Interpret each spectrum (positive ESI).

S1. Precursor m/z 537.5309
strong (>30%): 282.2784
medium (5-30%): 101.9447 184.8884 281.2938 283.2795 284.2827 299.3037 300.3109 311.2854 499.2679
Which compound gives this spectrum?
Ion C34H69N2O2+, likely [M+H]+ of C34H68N2O2; structure open. A better scan would help confirm this. RT 10.5 min.
Annotated peaks: 299.3037 C18H39N2O+; 282.2784 C18H36NO+; 281.2938 C18H37N2+
Structure candidates for C34H68N2O2 [M+H]+, most likely first: N-[2-(hexadecanoylamino)ethyl]hexadecanamide, CCCCCCCCCCCCCCCC(=O)NCCNC(=O)CCCCCCCCCCCCCCC, p=0.21; 2-hexyl-N-[2-(2-hexyldecanoylamino)ethyl]decanamide, CCCCCCCCC(CCCCCC)C(=O)NCCNC(=O)C(CCCCCC)CCCCCCCC, p=0.03; not listed, p=0.76

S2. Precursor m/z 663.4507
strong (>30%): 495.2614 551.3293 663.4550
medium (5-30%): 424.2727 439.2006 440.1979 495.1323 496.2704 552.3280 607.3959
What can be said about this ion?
Tentatively Tris(2,4-di-tert-butylphenyl)phosphate, CC(C)(C)c1ccc(OP(=O)(Oc2ccc(C(C)(C)C)cc2C(C)(C)C)Oc2ccc(C(C)(C)C)cc2C(C)(C)C)c(C(C)(C)C)c1 or a related isomer (C42H63O4P, [M+H]+). Likely class: Organic phosphoric acids and derivatives. RT 7.8 min.
Annotated peaks: 663.4550 C42H64O4P+ (precursor); 551.3293 C34H48O4P+; 495.2614 C30H40O4P+; 439.2006 C26H32O4P+
Structure candidates for C42H63O4P [M+H]+, most likely first: Tris(2,4-di-tert-butylphenyl)phosphate, CC(C)(C)c1ccc(OP(=O)(Oc2ccc(C(C)(C)C)cc2C(C)(C)C)Oc2ccc(C(C)(C)C)cc2C(C)(C)C)c(C(C)(C)C)c1, p=0.43; tris(2,6-ditert-butylphenyl) phosphate, CC(C)(C)c1cccc(C(C)(C)C)c1OP(=O)(Oc1c(C(C)(C)C)cccc1C(C)(C)C)Oc1c(C(C)(C)C)cccc1C(C)(C)C, p=0.06; not listed, p=0.51

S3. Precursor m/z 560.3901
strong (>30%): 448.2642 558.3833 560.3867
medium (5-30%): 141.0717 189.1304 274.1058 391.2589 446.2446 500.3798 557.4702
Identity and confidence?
Ion formula probably C31H55NNaO6+. A better scan would help confirm this. RT 9.7 min.

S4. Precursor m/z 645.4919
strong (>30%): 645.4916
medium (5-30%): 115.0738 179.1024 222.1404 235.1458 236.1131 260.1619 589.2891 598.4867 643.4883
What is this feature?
Ion formula probably C34H70NaO9+. Another ion of the same compound would help confirm this. RT 10.0 min.

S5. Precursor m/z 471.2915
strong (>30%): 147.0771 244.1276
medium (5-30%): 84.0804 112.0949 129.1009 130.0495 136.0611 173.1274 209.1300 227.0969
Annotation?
Ion formula probably C21H39N6O6+. A better scan would help confirm this. RT 0.6 min.
Annotated peaks: 244.1276 C10H18N3O4+; 227.0969 C5H15N4O6+; 209.1300 C16H17+; 173.1274 C8H17N2O2+; 147.0771 C5H11N2O3+; 130.0495 C5H8NO3+; 129.1009 C6H13N2O+; 84.0804 C5H10N+
Structure candidates for C21H38N6O6 [M+H]+, most likely first: CC(C)C(NC(=O)C(N)CCCCN)C(=O)N1CCCC1C(=O)NC(CCC(N)=O)C(=O)O (in silico), p=0.11; not listed, p=0.89

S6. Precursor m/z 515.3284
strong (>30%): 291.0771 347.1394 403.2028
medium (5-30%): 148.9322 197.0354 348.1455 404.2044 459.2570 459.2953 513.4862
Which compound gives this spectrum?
Ion formula probably C31H48O4P+. A better scan would help confirm this. Much of the strong signal is not assigned to this ion. RT 9.6 min.

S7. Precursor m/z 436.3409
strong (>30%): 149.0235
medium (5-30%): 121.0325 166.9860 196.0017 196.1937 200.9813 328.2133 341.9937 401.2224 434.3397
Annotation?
Ion formula probably C26H46NO4+. Likely class: Benzene and substituted derivatives. A better scan would help confirm this. RT 9.8 min.
Annotated peaks: 149.0235 C8H5O3+
Structure candidates for C26H42O4 [M+NH4]+, most likely first: Diisononyl phthalate, CC(C)CCCCCCOC(=O)c1ccccc1C(=O)OCCCCCCC(C)C, p=0.20; Octyl decyl phthalate, CCCCCCCCCCOC(=O)c1ccccc1C(=O)OCCCCCCCC, p=0.06; Dinonyl phthalate, CCCCCCCCCOC(=O)c1ccccc1C(=O)OCCCCCCCCC, p=0.06; bis(2-ethylheptyl) benzene-1,2-dicarboxylate, CCCCCC(CC)COC(=O)c1ccccc1C(=O)OCC(CC)CCCCC, p=0.05; 2-(16-methylheptadecan-7-yloxycarbonyl)benzoic acid, CCCCCCC(CCCCCCCCC(C)C)OC(=O)c1ccccc1C(=O)O, p=0.03; not listed, p=0.60

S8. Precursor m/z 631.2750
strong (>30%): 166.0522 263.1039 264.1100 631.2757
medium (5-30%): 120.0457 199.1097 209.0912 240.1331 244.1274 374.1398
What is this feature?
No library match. No formula scored well. RT 2.1 min.

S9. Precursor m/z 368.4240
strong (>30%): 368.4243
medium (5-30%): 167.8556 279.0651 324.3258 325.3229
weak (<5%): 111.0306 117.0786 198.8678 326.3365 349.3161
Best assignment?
Ion formula probably C25H54N+. A better scan would help confirm this. RT 10.1 min.

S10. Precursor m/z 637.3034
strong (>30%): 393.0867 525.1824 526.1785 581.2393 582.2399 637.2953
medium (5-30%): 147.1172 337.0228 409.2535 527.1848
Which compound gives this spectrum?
Ion formula probably C23H46N6NaO13+. A better scan would help confirm this. RT 8.7 min.
Annotated peaks: 637.2953 C23H46N6NaO13+ (precursor); 581.2393 C19H38N6NaO13+; 147.1172 C11H15+

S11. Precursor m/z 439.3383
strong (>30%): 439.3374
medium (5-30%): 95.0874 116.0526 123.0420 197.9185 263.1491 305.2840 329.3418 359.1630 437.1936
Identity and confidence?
Ion formula probably C24H48NaO5+. Another ion of the same compound would help confirm this. RT 9.7 min.

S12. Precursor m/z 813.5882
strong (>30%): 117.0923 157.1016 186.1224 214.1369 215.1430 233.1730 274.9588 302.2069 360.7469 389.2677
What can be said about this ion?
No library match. No formula scored well. Small ions: 157.1016 C12H13+. RT 10.3 min.

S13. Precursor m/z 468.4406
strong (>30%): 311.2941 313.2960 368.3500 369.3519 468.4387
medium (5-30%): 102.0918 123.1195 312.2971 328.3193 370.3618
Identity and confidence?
Ion formula probably C29H58NO3+. RT 8.4 min.
Annotated peaks: 468.4387 C29H58NO3+ (precursor); 368.3500 C23H46NO2+; 328.3193 C20H42NO2+; 311.2941 C20H39O2+; 102.0918 C5H12NO+

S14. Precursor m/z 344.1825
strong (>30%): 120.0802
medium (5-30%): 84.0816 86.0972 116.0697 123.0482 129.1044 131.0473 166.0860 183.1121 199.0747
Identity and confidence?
Ion formula probably C18H27NNaO4+. RT 0.8 min.
Annotated peaks: 166.0860 C9H12NO2+; 131.0473 C7H8NaO+; 120.0802 C8H10N+; 116.0697 C5H10NO2+; 86.0972 C5H12N+; 84.0816 C5H10N+

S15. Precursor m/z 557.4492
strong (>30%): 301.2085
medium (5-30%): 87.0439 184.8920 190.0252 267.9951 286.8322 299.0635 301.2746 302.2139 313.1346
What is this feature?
Ion formula probably C31H61N2O6+. A better scan would help confirm this. Much of the strong signal is not assigned to this ion. RT 9.0 min.

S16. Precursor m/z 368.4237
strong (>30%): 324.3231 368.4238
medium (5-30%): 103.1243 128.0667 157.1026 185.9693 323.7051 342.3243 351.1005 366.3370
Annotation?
Ion formula probably C25H54N+. A better scan would help confirm this. Much of the strong signal is not assigned to this ion. RT 8.4 min.

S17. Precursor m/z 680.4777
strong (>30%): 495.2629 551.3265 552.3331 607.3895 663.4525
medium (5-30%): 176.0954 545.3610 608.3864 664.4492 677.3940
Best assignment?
Ion formula probably C42H67NO4P+. Likely class: Organic phosphoric acids and derivatives. RT 8.3 min.
Annotated peaks: 664.4492 C41H63NO4P+; 663.4525 C42H64O4P+; 608.3864 C37H55NO4P+; 607.3895 C38H56O4P+; 551.3265 C34H48O4P+; 495.2629 C30H40O4P+

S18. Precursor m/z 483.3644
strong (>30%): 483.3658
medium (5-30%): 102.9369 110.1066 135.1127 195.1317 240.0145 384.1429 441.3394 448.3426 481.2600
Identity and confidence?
Ion formula probably C26H52NaO6+. Another ion of the same compound would help confirm this. RT 9.7 min.

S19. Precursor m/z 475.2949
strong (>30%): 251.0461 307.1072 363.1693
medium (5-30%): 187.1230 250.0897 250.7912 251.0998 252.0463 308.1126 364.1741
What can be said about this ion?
Ion C28H44O4P+, likely [M+H]+ of C28H43O4P; structure open. A better scan would help confirm this. RT 8.4 min.
Annotated peaks: 363.1693 C20H28O4P+; 307.1072 C16H20O4P+; 251.0461 C12H12O4P+
Structure candidates for C28H43O4P [M+H]+, most likely first: CC(C)(C)CC(C)(C)c1ccc(OP(=O)(O)Oc2ccc(C(C)(C)CC(C)(C)C)cc2)cc1, p=0.24; bis(4-octylphenyl) hydrogen phosphate, CCCCCCCCc1ccc(OP(=O)(O)Oc2ccc(CCCCCCCC)cc2)cc1, p=0.03; bis(2,4-ditert-butylphenyl) hydrogen phosphate, CC(C)(C)c1ccc(OP(=O)(O)Oc2ccc(C(C)(C)C)cc2C(C)(C)C)c(C(C)(C)C)c1, p=0.03; not listed, p=0.70

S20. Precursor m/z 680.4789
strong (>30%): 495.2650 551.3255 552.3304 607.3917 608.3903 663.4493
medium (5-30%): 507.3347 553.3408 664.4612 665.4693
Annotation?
[M+NH4]+ of C42H63O4P; probably Tris(2,4-di-tert-butylphenyl)phosphate, CC(C)(C)c1ccc(OP(=O)(Oc2ccc(C(C)(C)C)cc2C(C)(C)C)Oc2ccc(C(C)(C)C)cc2C(C)(C)C)c(C(C)(C)C)c1 or a near isomer. RT 8.7 min.
Annotated peaks: 663.4493 C42H64O4P+; 607.3917 C38H56O4P+; 553.3408 C34H50O4P+; 551.3255 C34H48O4P+; 495.2650 C30H40O4P+
Structure candidates for C42H63O4P [M+NH4]+, most likely first: Tris(2,4-di-tert-butylphenyl)phosphate, CC(C)(C)c1ccc(OP(=O)(Oc2ccc(C(C)(C)C)cc2C(C)(C)C)Oc2ccc(C(C)(C)C)cc2C(C)(C)C)c(C(C)(C)C)c1, p=0.39; not listed, p=0.61

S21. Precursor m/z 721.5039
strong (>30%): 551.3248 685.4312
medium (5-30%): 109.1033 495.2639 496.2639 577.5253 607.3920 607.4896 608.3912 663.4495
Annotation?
Ion formula probably C44H70N2O4P+. Another ion of the same compound would help confirm this. RT 9.2 min.

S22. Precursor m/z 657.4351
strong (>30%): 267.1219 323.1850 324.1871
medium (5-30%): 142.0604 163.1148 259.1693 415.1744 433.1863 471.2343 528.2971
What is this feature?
Ion C39H61O8+, likely [M+H]+ of C39H60O8; structure open. RT 8.5 min.
Annotated peaks: 471.2343 C27H35O7+; 433.1863 C23H29O8+; 415.1744 C23H27O7+; 323.1850 C18H27O5+; 267.1219 C14H19O5+; 259.1693 C17H23O2+
Structure candidates for C39H60O8 [M+H]+, most likely first: CC(C)(C)c1cc(CCC(=O)OCC(CO)(CO)COC(=O)CCc2cc(C(C)(C)C)c(O)c(C(C)(C)C)c2)cc(C(C)(C)C)c1O, p=0.38; CC(C)(C)c1cc(CCC(=O)OCC(C)(COC(=O)CCc2cc(C(C)(C)C)c(O)c(C(C)(C)C)c2)C(O)O)cc(C(C)(C)C)c1O, p=0.11; CC(C)(C)c1cc(CCC(=O)OCOCCCOCOC(=O)CCc2cc(C(C)(C)C)c(O)c(C(C)(C)C)c2)cc(C(C)(C)C)c1O, p=0.05; not listed, p=0.46

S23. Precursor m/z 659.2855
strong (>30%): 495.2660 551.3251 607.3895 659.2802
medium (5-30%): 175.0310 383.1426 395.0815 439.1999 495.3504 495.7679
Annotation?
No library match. No formula scored well. RT 8.7 min.

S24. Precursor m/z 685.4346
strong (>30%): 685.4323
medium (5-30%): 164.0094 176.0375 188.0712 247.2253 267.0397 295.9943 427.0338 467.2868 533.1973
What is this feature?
Ion formula C42H63NaO4P+; adduct and structure open. Another ion of the same compound would help confirm this. RT 7.6 min.

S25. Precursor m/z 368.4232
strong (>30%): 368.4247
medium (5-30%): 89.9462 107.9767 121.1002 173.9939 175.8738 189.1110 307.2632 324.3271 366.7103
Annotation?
Ion formula probably C25H54N+. A better scan would help confirm this. RT 9.5 min.

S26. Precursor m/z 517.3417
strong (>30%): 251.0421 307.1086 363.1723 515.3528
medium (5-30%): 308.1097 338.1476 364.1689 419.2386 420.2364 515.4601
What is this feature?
Ion formula C31H50O4P+; adduct and structure open. A better scan would help confirm this. Much of the strong signal is not assigned to this ion. RT 10.4 min.

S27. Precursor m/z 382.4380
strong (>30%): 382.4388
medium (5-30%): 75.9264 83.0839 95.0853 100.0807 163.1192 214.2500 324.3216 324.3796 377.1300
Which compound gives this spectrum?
Ion formula probably C26H56N+. A better scan would help confirm this. Much of the strong signal is not assigned to this ion. RT 9.4 min.

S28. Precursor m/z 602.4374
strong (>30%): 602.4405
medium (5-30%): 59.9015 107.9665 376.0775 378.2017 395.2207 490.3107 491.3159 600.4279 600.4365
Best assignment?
Ion formula probably C34H61NNaO6+. A better scan would help confirm this. RT 10.4 min.

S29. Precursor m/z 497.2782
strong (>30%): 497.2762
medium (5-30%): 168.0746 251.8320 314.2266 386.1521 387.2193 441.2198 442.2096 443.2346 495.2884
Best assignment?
Ion formula probably C28H43NaO4P+. Another ion of the same compound would help confirm this. RT 8.5 min.

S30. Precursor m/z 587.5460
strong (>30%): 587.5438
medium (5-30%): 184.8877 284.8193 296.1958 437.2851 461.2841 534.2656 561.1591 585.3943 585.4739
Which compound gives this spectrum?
Ion formula probably C36H72N2NaO2+. Another ion of the same compound would help confirm this. Much of the strong signal is not assigned to this ion. RT 10.5 min.

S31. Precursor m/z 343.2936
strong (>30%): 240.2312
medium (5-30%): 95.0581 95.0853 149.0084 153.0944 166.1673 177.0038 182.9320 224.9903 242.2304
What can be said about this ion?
Ion formula probably C19H39N2O3+. RT 5.5 min.
Annotated peaks: 240.2312 C15H30NO+; 95.0853 C7H11+

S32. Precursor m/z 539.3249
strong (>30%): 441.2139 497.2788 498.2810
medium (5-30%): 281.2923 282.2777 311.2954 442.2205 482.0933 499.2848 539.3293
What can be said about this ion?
Ion C31H49NaO4P+, likely [M+Na]+ of C31H49O4P; structure open. Likely class: Organic phosphoric acids and derivatives. Another ion of the same compound would help confirm this. RT 10.4 min.
Annotated peaks: 539.3293 C31H49NaO4P+ (precursor); 497.2788 C28H43NaO4P+; 441.2139 C24H35NaO4P+

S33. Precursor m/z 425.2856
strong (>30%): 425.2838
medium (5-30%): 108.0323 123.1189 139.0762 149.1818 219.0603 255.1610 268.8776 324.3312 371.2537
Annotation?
Ion formula probably C22H42NaO6+. A better scan would help confirm this. RT 8.6 min.

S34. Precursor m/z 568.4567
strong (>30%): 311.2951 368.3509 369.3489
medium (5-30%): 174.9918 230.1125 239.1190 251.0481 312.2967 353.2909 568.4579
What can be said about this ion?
Ion formula probably C33H62NO6+. RT 8.5 min.
Annotated peaks: 568.4579 C33H62NO6+ (precursor); 368.3509 C23H46NO2+; 311.2951 C20H39O2+

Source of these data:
Organism: Pseudomonas aeruginosa
Instrument: maXis
Preparation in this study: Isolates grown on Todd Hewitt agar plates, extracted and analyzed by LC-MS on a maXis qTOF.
This injection: material: clinical isolate from cystic fibrosis patient; medium: Todd Hewitt agar
Project: CF Strains Todd Hewitt Agar
Tags: Cystic fibrosis, bacterial isolates
Repository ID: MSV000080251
